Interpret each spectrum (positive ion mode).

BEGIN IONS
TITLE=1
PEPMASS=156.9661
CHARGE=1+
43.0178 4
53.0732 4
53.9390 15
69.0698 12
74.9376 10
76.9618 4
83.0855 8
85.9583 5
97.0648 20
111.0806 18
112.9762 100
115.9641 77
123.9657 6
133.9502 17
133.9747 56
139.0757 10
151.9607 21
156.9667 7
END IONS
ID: Likely inorganic or metal-containing ion. Elutes at 1.4 min.

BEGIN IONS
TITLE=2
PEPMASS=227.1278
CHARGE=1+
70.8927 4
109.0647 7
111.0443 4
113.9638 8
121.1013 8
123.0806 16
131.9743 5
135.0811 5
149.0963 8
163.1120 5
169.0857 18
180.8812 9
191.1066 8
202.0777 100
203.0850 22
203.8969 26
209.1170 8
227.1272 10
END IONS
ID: C12H19O4+; most likely C12H18O4 as [M+H]+. No structure assigned. Some main peaks are unassigned, so the spectrum may be mixed. Elutes at 1.1 min.

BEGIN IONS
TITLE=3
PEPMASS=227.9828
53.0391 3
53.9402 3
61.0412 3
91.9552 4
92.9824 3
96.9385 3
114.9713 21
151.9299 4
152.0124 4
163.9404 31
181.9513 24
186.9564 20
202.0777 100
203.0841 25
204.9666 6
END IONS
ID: Likely inorganic or metal-containing ion. Elutes at 1.1 min.

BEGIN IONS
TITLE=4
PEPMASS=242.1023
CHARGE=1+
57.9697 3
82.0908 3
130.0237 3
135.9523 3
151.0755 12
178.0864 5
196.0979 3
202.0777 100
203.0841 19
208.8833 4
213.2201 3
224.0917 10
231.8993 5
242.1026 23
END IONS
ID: Tentative composition C11H16NO5+. This ion alone may not settle the call. Some main peaks are unassigned, so the spectrum may be mixed. Elutes at 1.1 min.

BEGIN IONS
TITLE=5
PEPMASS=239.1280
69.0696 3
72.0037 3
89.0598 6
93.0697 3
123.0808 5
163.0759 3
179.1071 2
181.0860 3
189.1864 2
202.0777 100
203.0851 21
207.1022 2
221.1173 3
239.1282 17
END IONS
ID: Tentative composition C13H19O4+. This spectrum alone may not be enough to confirm it. Some main peaks are unassigned, so the spectrum may be mixed. Elutes at 1.0 min.

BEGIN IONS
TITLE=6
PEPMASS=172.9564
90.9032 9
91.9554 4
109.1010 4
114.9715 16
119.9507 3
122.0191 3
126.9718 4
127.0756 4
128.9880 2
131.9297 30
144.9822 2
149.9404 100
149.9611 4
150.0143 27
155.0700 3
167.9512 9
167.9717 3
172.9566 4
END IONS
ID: Likely inorganic or metal-containing ion. Elutes at 1.3 min.

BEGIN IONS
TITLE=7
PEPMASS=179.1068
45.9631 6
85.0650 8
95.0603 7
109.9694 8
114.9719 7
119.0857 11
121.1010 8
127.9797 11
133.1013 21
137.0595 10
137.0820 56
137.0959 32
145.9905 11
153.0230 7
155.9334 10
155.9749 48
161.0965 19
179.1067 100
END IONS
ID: Composition C11H15O2+; not identified further. Elutes at 1.2 min.

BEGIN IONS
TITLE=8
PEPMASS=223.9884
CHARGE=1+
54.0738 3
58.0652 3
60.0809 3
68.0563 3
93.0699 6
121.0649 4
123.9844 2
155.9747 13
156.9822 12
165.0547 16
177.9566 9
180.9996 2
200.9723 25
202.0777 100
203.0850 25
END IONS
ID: Likely metal adduct ion. Elutes at 1.0 min.

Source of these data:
MS platform: Orbitrap Exploris 480
Method: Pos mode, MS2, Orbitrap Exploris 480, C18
Run type: blank
Project: DOM Interlab Ring Trial LCMS - Lab 26
